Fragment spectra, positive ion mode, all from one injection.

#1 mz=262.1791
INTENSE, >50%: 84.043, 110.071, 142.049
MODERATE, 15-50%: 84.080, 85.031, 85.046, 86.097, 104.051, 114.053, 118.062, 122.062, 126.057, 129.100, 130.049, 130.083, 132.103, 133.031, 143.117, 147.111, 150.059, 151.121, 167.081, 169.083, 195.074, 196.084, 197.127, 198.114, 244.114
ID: Ion formula probably C16H24NO2+. This scan alone may not settle the call. Much of the strong signal is not assigned to this ion. Elutes at 111 s.

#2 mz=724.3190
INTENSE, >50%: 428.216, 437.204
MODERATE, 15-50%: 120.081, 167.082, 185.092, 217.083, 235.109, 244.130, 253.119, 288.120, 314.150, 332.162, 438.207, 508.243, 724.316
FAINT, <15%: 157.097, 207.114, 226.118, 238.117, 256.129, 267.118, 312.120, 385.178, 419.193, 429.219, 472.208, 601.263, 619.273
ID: Ion C31H46N7O13+, likely [M+H]+ of C31H45N7O13; structure open. Class: Polypeptides. (p = 0.89). Elutes at 177 s.
Annotated peaks: 120.081 = C8H10N+; 157.097 = C7H13N2O2+; 167.082 = C8H11N2O2+; 185.092 = C8H13N2O3+; 207.114 = C11H15N2O2+; 226.118 = C10H16N3O3+; 235.109 = C12H15N2O3+; 314.150 = C17H20N3O3+; 619.273 = C28H39N6O10+ (C3H7NO3 lost); 724.316 = C31H46N7O13+ precursor
Possible structures for C31H45N7O13 [M+H]+ (probability): CC(NC(=O)C(CCC(=O)O)NC(=O)C(N)CO)C(=O)N1CCCC1C(=O)NC(CO)C(=O)NC(Cc1ccccc1)C(=O)NC(CO)C(=O)O (in silico), p=0.16; CC(NC(=O)C(CO)NC(=O)C(N)CCC(=O)O)C(=O)N1CCCC1C(=O)NC(CO)C(=O)NC(Cc1ccccc1)C(=O)NC(CO)C(=O)O (in silico), p=0.04; not listed, p=0.80

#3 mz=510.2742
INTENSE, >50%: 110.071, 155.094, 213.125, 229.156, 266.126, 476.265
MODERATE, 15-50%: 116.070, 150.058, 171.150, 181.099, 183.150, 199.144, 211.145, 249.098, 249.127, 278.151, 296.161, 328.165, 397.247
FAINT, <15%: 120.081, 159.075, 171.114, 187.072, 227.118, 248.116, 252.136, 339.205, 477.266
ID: Low-mass fragments fit 116.070 C5H10NO2+. Elutes at 194 s.

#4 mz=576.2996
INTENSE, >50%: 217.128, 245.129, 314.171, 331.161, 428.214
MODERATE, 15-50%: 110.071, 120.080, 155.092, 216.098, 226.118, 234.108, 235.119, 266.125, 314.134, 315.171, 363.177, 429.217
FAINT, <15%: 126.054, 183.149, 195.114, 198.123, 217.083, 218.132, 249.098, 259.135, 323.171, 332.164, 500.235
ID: Unknown. Elutes at 171 s.

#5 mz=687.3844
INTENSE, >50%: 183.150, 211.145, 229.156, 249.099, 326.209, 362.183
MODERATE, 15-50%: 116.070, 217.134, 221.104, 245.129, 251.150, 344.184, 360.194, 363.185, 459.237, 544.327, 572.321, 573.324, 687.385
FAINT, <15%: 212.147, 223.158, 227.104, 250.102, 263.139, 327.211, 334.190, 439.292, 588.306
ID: Ion C33H51N8O8+, likely [M+H]+ of C33H50N8O8; structure open. Class: Polypeptides. This scan alone may not settle the call. (p = 0.84). Elutes at 224 s.
Annotated peaks: 116.070 = C5H10NO2+; 183.150 = C10H19N2O+; 211.145 = C11H19N2O2+; 217.134 = C13H17N2O+; 229.156 = C11H21N2O3+; 588.306 = C29H42N5O8+ (C4H9N3 lost); 687.385 = C33H51N8O8+ precursor

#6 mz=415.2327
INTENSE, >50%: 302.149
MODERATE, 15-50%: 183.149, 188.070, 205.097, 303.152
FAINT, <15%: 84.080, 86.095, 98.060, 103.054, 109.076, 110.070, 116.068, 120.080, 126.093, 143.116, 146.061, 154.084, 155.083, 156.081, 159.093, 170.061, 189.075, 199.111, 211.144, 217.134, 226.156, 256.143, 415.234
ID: [M+H]+ of C22H30N4O4; a weak lead is CC(C)CC(N)C(=O)N1CCCC1C(=O)NC(Cc1c[nH]c2ccccc12)C(=O)O or something close to it. Class: Carboxylic acids and derivatives. (p = 0.52). Elutes at 218 s.
Annotated peaks: 86.095 = C5H12N+; 98.060 = C5H8NO+; 109.076 = C6H9N2+; 110.070 = C5H8N3+; 120.080 = C8H10N+; 143.116 = C7H15N2O+; 146.061 = C9H8NO+; 155.083 = C7H11N2O2+; 159.093 = C10H11N2+; 183.149 = C10H19N2O+; 188.070 = C11H10NO2+; 205.097 = C11H13N2O2+; 211.144 = C11H19N2O2+; 302.149 = C16H20N3O3+ (C6H11NO lost); 415.234 = C22H31N4O4+ precursor
Possible structures for C22H30N4O4 [M+H]+ (probability): CC(C)CC(N)C(=O)N1CCCC1C(=O)NC(Cc1c[nH]c2ccccc12)C(=O)O, p=0.16; not listed, p=0.84

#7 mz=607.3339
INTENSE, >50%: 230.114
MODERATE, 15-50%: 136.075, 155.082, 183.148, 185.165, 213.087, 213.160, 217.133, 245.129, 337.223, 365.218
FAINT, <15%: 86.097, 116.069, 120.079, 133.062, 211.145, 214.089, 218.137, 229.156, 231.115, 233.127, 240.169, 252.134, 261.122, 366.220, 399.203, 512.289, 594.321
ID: Low-mass fragments fit 116.069 C5H10NO2+, 86.097 C5H12N+. Elutes at 246 s.

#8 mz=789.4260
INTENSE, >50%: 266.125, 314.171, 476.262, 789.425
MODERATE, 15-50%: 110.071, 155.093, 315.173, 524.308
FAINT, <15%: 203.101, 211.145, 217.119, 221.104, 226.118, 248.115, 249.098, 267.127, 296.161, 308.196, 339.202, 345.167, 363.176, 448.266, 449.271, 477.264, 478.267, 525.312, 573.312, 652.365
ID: Ion C36H57N10O10+, likely [M+H]+ of C36H56N10O10; structure open. Class: Polypeptides. (p = 0.82). Elutes at 158 s.
Annotated peaks: 110.071 = C5H8N3+; 155.093 = C6H11N4O+; 211.145 = C11H19N2O2+; 789.425 = C36H57N10O10+ precursor
Possible structures for C36H56N10O10 [M+H]+ (probability): CCC(C)C(NC(=O)C1CCCN1C(=O)C(CCC(N)=O)NC(=O)C(N)Cc1cnc[nH]1)C(=O)N1CCCC1C(=O)N1CCCC1C(=O)NC(C(=O)O)C(C)O (in silico), p=0.08; CC(C)CC(NC(=O)C1CCCN1C(=O)C(CCC(N)=O)NC(=O)C(N)Cc1cnc[nH]1)C(=O)N1CCCC1C(=O)N1CCCC1C(=O)NC(C(=O)O)C(C)O (in silico), p=0.06; not listed, p=0.86

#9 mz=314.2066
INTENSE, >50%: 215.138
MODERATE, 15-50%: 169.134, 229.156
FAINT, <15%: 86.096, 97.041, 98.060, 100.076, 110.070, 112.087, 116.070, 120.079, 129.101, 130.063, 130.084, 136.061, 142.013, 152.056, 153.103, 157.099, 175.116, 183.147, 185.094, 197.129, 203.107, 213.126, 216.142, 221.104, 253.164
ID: Ion C15H28N3O4+, likely [M+H]+ of C15H27N3O4; structure open. This scan alone may not settle the call. (p = 0.81). Elutes at 125 s.
Annotated peaks: 86.096 = C5H12N+; 97.041 = C4H5N2O+; 98.060 = C5H8NO+; 100.076 = C5H10NO+; 110.070 = C5H8N3+; 112.087 = C5H10N3+; 116.070 = C5H10NO2+ (C10H18N2O2 lost); 120.079 = C8H10N+ (C7H18N2O4 lost); 129.101 = C6H13N2O+ (C9H15NO3 lost); 136.061 = C4H10NO4+ (C11H18N2 lost); 142.013 = C5H4NO4+ (C10H24N2 lost); 153.103 = C8H13N2O+ (C7H15NO3 lost); 157.099 = C7H13N2O2+ (C8H15NO2 lost); 169.134 = C9H17N2O+ (C6H11NO3 lost); 185.094 = C8H13N2O3+ (C7H15NO lost); 197.129 = C10H17N2O2+ (C5H11NO2 lost); 203.107 = C13H15O2+ (C2H13N3O2 lost); 215.138 = C10H19N2O3+ (C5H9NO lost); 229.156 = C11H21N2O3+ (C4H7NO lost)

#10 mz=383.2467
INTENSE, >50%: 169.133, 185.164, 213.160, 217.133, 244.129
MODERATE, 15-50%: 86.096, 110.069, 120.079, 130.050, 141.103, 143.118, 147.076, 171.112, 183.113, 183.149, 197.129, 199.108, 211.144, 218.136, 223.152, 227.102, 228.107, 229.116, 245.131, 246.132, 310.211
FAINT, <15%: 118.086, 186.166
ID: Low-mass fragments fit 118.086 C5H12NO2+, 86.096 C5H12N+. Possible markers: 86.096 (leucine or isoleucine immonium). Elutes at 223 s.

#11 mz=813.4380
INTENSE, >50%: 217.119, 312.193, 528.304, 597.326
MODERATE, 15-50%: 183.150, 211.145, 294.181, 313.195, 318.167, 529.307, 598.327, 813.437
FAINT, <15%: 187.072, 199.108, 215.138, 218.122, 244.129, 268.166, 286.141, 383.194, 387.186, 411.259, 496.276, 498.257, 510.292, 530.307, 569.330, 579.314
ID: Ion C36H61N8O13+, likely [M+H]+ of C36H60N8O13; structure open. (p = 0.81). Elutes at 188 s.
Annotated peaks: 183.150 = C10H19N2O+; 199.108 = C9H15N2O3+; 211.145 = C11H19N2O2+; 268.166 = C13H22N3O3+; 294.181 = C15H24N3O3+; 813.437 = C36H61N8O13+ precursor

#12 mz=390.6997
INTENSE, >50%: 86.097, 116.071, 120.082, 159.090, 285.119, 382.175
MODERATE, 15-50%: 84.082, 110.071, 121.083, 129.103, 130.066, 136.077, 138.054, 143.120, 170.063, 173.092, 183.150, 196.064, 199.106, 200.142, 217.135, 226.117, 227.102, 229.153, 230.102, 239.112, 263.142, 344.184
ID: Low-mass fragments fit 143.120 C7H15N2O+, 116.071 C5H10NO2+, 86.097 C5H12N+, 84.082 C5H10N+. Possible markers: 86.097 (leucine or isoleucine immonium), 84.082 (lysine or pipecolate immonium). Elutes at 224 s.

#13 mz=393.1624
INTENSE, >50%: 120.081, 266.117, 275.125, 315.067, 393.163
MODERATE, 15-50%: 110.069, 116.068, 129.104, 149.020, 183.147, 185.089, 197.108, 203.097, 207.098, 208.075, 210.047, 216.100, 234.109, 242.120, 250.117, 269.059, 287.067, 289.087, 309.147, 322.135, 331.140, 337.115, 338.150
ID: Low-mass fragments fit 129.104 C6H13N2O+. Elutes at 260 s.

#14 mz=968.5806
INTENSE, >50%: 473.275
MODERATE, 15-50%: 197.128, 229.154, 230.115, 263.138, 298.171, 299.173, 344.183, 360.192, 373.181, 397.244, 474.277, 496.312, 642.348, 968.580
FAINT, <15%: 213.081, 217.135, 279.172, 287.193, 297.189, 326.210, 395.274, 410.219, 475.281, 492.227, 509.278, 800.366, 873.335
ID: Ion C49H78N9O11+, likely [M+H]+ of C49H77N9O11; structure open. This scan alone may not settle the call. (p = 0.83). Elutes at 267 s.
Annotated peaks: 217.135 = C13H17N2O+; 968.580 = C49H78N9O11+ precursor
Possible structures for C49H77N9O11 [M+H]+ (probability): CC(C)CC(NC(=O)C(Cc1ccccc1)NC(=O)C1CCCN1C(=O)C1CCCN1C(=O)C(NC(=O)C(NC(=O)C(NC(=O)C1CCCN1C(=O)C(N)C(C)O)C(C)C)C(C)C)C(C)C)C(=O)O, p=0.31; not listed, p=0.69

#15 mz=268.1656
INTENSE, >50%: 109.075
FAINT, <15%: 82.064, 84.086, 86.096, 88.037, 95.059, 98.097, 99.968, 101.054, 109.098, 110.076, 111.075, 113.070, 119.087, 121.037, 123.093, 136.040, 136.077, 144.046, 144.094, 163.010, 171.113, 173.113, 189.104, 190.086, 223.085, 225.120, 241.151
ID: Ion C13H22N3O3+, likely [M+H]+ of C13H21N3O3; structure open. This scan alone may not settle the call. (p = 0.73). Elutes at 252 s.
Annotated peaks: 82.064 = C5H8N+ (C8H14N2O3 lost); 86.096 = C5H12N+ (C8H10N2O3 lost); 95.059 = C5H7N2+ (C8H15NO3 lost); 98.097 = C6H12N+ (C7H10N2O3 lost); 109.075 = C6H9N2+ (C7H13NO3 lost)

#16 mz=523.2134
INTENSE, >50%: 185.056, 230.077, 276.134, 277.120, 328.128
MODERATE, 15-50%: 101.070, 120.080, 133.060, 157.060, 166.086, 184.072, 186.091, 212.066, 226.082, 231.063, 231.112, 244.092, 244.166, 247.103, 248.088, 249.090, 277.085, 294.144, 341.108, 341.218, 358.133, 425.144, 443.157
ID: Ion C22H31N6O9+, likely [M+H]+ of C22H30N6O9; structure open. This scan alone may not settle the call. (p = 0.83). Elutes at 139 s.
Annotated peaks: 120.080 = C8H10N+; 157.060 = C6H9N2O3+; 166.086 = C9H12NO2+; 184.072 = C7H10N3O3+; 186.091 = C12H12NO+; 212.066 = C8H10N3O4+; 226.082 = C9H12N3O4+; 230.077 = C8H12N3O5+; 231.112 = C13H15N2O2+; 244.166 = C11H22N3O3+; 247.103 = C8H15N4O5+; 248.088 = C8H14N3O6+; 276.134 = C14H18N3O3+
Possible structures for C22H30N6O9 [M+H]+ (probability): NC(=O)CCC(NC(=O)C(CC(=O)O)NC(=O)C(N)CC(N)=O)C(=O)NC(Cc1ccccc1)C(=O)O (in silico), p=0.16; not listed, p=0.84

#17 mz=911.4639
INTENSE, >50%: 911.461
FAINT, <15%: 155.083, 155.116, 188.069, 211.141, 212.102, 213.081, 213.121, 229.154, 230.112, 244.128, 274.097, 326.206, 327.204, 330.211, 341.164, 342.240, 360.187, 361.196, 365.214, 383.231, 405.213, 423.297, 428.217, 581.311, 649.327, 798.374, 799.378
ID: [M+Na]+ of C46H64N8O10; a weak lead is CCC(C)C(NC(=O)C1CCCN1C(=O)CNC(=O)C1CCCN1C(=O)C(Cc1ccccc1)NC(=O)C1CCCN1C(=O)C(Cc1ccc(O)cc1)NC(=O)C(N)C(C)C)C(=O)O or something close to it. Class: Carboxylic acids and derivatives. Another ion of the same compound would help confirm this. (p = 0.50). Elutes at 251 s.
Annotated peaks: 155.116 = C6H16N2NaO+; 911.461 = C46H64N8NaO10+ precursor

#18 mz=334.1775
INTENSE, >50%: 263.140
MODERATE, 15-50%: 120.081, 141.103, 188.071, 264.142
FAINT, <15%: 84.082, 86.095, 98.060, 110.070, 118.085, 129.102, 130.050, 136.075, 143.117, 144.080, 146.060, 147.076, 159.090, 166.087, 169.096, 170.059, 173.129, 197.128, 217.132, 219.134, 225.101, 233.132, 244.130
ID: [M+H]+ of C17H23N3O4; a weak lead is Ala-Pro-Phe, CC(N)C(=O)N1CCCC1C(=O)NC(Cc1ccccc1)C(=O)O or something close to it. (p = 0.64). Elutes at 172 s.
Annotated peaks: 84.082 = C5H10N+; 86.095 = C5H12N+; 98.060 = C5H8NO+; 110.070 = C5H8N3+; 118.085 = C5H12NO2+; 120.081 = C8H10N+; 129.102 = C6H13N2O+; 130.050 = C5H8NO3+; 136.075 = C8H10NO+ (C9H14N2O3 lost); 141.103 = C7H13N2O+ (C10H11NO3 lost); 143.117 = C7H15N2O+ (C10H9NO3 lost); 144.080 = C10H10N+ (C7H14N2O4 lost); 146.060 = C9H8NO+ (C8H16N2O3 lost); 147.076 = C5H11N2O3+ (C12H13NO lost); 166.087 = C9H12NO2+ (C8H12N2O2 lost); 169.096 = C8H13N2O2+ (C9H11NO2 lost); 170.059 = C11H8NO+ (C6H16N2O3 lost); 188.071 = C11H10NO2+ (C6H14N2O2 lost); 217.132 = C13H17N2O+ (C4H7NO3 lost); 219.134 = C9H19N2O4+ (C8H5N lost); 225.101 = C14H13N2O+ (C3H11NO3 lost); 244.130 = C10H18N3O4+ (C7H6 lost); 263.140 = C14H19N2O3+ (C3H5NO lost)
Possible structures for C17H23N3O4 [M+H]+ (probability): Ala-Pro-Phe, CC(N)C(=O)N1CCCC1C(=O)NC(Cc1ccccc1)C(=O)O, p=0.64; not listed, p=0.36

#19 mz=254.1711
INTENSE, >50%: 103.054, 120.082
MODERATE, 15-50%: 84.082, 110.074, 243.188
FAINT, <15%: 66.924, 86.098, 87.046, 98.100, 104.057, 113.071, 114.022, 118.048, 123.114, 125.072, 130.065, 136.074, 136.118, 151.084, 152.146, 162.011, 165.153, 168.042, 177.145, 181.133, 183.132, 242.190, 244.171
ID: Low-mass fragments fit 86.098 C5H12N+, 84.082 C5H10N+. Possible markers: 84.082 (lysine or pipecolate immonium). Elutes at 196 s.

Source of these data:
Source given for the study: environmental samples
Acquired on: maXis
Preparation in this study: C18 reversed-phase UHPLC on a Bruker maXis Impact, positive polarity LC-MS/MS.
Material: bacterial isolate
Setting: cave
Data set: Cave Bacteria Metabolic Profiling
